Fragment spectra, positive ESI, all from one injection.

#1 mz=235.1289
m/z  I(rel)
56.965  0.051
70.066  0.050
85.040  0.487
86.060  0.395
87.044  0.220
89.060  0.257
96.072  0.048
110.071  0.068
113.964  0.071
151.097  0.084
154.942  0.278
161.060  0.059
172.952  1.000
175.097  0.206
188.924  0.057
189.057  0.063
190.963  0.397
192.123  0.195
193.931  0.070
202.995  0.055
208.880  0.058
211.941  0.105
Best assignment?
Precursor loses HNCO to 192.123. By mass alone: 110.071 C5H8N3+, 89.060 C4H9O2+, 87.044 C4H7O2+, 86.060 C4H8NO+, 85.040 C3H5N2O+. No formula scored well. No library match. Retention 0.5 min.

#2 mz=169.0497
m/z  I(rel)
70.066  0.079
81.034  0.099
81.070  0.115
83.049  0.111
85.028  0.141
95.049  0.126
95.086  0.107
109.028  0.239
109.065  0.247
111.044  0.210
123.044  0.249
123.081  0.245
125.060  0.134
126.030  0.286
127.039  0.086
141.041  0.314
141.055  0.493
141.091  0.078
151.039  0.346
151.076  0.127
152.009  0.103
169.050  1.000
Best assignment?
Precursor loses H2O to 151.039, CO to 141.055, CH2O2 to 123.044, C2H4O2 to 109.028. By mass alone: 141.055 C7H9O3+, 127.039 C6H7O3+, 125.060 C7H9O2+, 123.044 C7H7O2+, 111.044 C6H7O2+, 109.065 C7H9O+, 109.028 C6H5O2+, 95.049 C6H7O+, 85.028 C4H5O2+, 83.049 C5H7O+, 81.070 C6H9+, 81.034 C5H5O+. No formula scored well. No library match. Retention 0.6 min.

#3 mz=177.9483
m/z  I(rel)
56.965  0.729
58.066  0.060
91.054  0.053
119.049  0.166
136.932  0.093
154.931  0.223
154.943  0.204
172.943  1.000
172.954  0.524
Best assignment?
Likely inorganic or metal-containing ion. Retention 0.6 min.

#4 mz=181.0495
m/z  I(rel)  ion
65.039  0.056  C5H5+
79.055  0.025  C6H7+
82.042  0.024
85.029  0.054  C4H5O2+ (C5H4O2 lost)
93.070  0.024  C7H9+ (C2O4 lost)
95.049  0.045  C6H7O+ (C3H2O3 lost)
105.070  0.023
110.036  0.023  C6H6O2+•
111.044  0.041  C6H7O2+ (C3H2O2 lost)
121.065  0.027
121.101  0.026
123.044  0.022  C7H7O2+ (C2H2O2 lost)
125.060  0.051  C7H9O2+ (C2O2 lost)
135.081  0.069
138.032  0.023  C7H6O3+•
139.052  0.039
142.027  0.023  C6H6O4+•
153.055  0.047  C8H9O3+ (CO lost)
161.065  0.140
163.076  0.043
171.065  0.152
181.050  1.000  C9H9O4+ (precursor)
Which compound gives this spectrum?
Tentatively Syringic acid, COc1cc(C(=O)O)cc(OC)c1O (C9H10O5, [M+H-H2O]+). Retention 1.4 min.
Chance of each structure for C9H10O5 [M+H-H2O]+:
- Syringic acid, COc1cc(C(=O)O)cc(OC)c1O, p=53%
- 3-Hydroxy-4,5-dimethoxybenzoic acid, COc1cc(C(=O)O)cc(O)c1OC, p=5%
- other, p=42%

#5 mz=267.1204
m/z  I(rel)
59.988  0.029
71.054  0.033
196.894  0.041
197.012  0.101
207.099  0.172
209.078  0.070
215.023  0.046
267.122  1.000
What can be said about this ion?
Ion formula probably C12H20NaO5+. Retention 1.5 min.

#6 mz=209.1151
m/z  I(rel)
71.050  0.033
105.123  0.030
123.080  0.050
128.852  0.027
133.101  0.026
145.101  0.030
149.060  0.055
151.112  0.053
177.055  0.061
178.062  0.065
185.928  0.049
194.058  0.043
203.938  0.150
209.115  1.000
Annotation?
Ion formula probably C10H18NaO3+. This spectrum alone may not be enough to confirm it. Retention 1.7 min.

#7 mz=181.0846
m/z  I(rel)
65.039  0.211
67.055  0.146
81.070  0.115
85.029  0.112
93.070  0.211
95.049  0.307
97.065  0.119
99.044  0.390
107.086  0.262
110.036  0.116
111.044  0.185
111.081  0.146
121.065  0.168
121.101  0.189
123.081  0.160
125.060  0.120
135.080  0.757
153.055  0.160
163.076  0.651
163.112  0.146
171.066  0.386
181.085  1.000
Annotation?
Precursor loses C2H4O2 to 121.065. By mass alone: 153.055 C8H9O3+, 135.080 C9H11O+, 125.060 C7H9O2+, 123.081 C8H11O+, 121.101 C9H13+, 111.081 C7H11O+, 111.044 C6H7O2+, 107.086 C8H11+, 99.044 C5H7O2+, 97.065 C6H9O+, 95.049 C6H7O+, 93.070 C7H9+, 85.029 C4H5O2+, 81.070 C6H9+, 67.055 C5H7+, 65.039 C5H5+. No formula scored well. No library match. Retention 1.7 min.

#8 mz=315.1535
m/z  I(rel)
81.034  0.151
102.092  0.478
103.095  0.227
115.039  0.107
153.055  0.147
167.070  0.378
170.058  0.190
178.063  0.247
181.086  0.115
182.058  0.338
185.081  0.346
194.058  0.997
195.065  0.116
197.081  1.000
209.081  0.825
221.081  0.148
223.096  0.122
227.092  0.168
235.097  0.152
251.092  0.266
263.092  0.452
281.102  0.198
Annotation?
By mass alone: 153.055 C8H9O3+, 115.039 C5H7O3+, 102.092 C5H12NO+, 81.034 C5H5O+. No formula scored well. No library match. Retention 2.0 min.

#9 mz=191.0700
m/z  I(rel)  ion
56.965  0.053
105.034  0.128  C7H5O+ (C4H6O2 lost)
107.086  0.042  C8H11+ (C3O3 lost)
121.065  0.037  C8H9O+ (C3H2O2 lost)
131.086  0.053
133.101  0.064
145.065  0.077  C10H9O+ (CH2O2 lost)
145.102  0.103
147.044  0.205  C9H7O2+ (C2H4O lost)
163.027  0.047
163.076  0.073  C10H11O2+ (CO lost)
167.977  0.059
182.071  0.078
191.070  1.000  C11H11O3+ (precursor)
Which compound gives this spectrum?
Ion formula probably C11H11O3+. This scan alone may not settle the call. Retention 2.0 min.

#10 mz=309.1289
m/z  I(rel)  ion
89.060  0.233  C4H9O2+
133.086  0.121  C6H13O3+
249.110  0.809  C12H18NaO4+ (C2H4O2 lost)
309.131  1.000  C14H22NaO6+ (precursor)
What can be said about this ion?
Ion formula probably C14H22NaO6+. Retention 2.1 min.

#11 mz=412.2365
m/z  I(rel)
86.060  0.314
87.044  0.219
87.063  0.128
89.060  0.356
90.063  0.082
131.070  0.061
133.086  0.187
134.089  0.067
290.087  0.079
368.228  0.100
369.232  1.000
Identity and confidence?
Precursor loses HNCO to 369.232. By mass alone: 133.086 C6H13O3+, 89.060 C4H9O2+, 87.044 C4H7O2+, 86.060 C4H8NO+. Candidate ion formulas, none certain: C18H38NO7S+ 0.26. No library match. Retention 2.2 min.

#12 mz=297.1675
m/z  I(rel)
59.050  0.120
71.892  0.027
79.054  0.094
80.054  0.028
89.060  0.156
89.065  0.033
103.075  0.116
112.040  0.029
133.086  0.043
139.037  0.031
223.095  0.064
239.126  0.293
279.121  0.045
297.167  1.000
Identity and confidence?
By mass alone: 133.086 C6H13O3+, 103.075 C5H11O2+, 89.060 C4H9O2+, 79.054 C6H7+, 59.050 C3H7O+. No formula scored well. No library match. Retention 2.2 min.

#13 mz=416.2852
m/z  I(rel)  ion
89.060  1.000  C4H9O2+
133.086  0.766  C6H13O3+
177.112  0.238  C8H17O4+
283.176  0.042  C12H27O7+
371.228  0.394  C16H35O9+ (C2H7N lost)
416.286  0.077  C18H42NO9+ (precursor)
What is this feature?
Likely formula C18H38O9 ([M+NH4]+, ion C18H42NO9+). Retention 2.3 min.
Chance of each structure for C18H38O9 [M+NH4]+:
- 3,6,9,12,15,18,21,24-octaoxahexacosan-1-ol, CCOCCOCCOCCOCCOCCOCCOCCOCCO, p=41%
- other, p=59%

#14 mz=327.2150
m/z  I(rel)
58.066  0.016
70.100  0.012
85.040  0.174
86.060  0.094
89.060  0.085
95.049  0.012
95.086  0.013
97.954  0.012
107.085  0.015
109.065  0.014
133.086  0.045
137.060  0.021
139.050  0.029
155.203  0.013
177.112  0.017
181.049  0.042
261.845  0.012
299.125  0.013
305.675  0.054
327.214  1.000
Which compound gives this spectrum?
By mass alone: 133.086 C6H13O3+, 109.065 C7H9O+, 107.085 C8H11+, 95.086 C7H11+, 95.049 C6H7O+, 89.060 C4H9O2+, 86.060 C4H8NO+, 85.040 C3H5N2O+, 58.066 C3H8N+. No formula scored well. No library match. Retention 2.7 min.

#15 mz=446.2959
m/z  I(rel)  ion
59.050  0.838  C3H7O+
87.044  0.078  C4H7O2+
88.004  0.066
89.060  0.765  C4H9O2+
103.076  1.000  C5H11O2+ (*CCOCCOC)
108.120  0.069
133.086  0.593  C6H13O3+
134.153  0.076
147.102  0.369  C7H15O3+ (*CCOCCOCCOC)
151.039  0.078  C8H7O3+
177.112  0.146  C8H17O4+
209.105  0.072
227.179  0.069  C17H23+
232.195  0.060
429.272  0.137  C19H41O10+ (NH3 lost)
What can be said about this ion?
Likely nonaethylene glycol monomethyl ether, COCCOCCOCCOCCOCCOCCOCCOCCOCCO (C19H40O10, [M+NH4]+). Class: Organooxygen compounds. Retention 2.7 min.
Chance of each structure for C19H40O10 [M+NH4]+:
- nonaethylene glycol monomethyl ether, COCCOCCOCCOCCOCCOCCOCCOCCOCCO, p=74%
- other, p=26%

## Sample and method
Organism: Homo sapiens
Acquired on: Q Exactive
Material: skin swab
Clinical group: Staphylococcus aureus device infection
Method: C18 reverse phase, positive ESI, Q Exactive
Extract: ethanol-water (1:1)
Treatment: bacteriophage therapy with antibiotics
Time: day 13
Study: Bacteriophage
Keywords: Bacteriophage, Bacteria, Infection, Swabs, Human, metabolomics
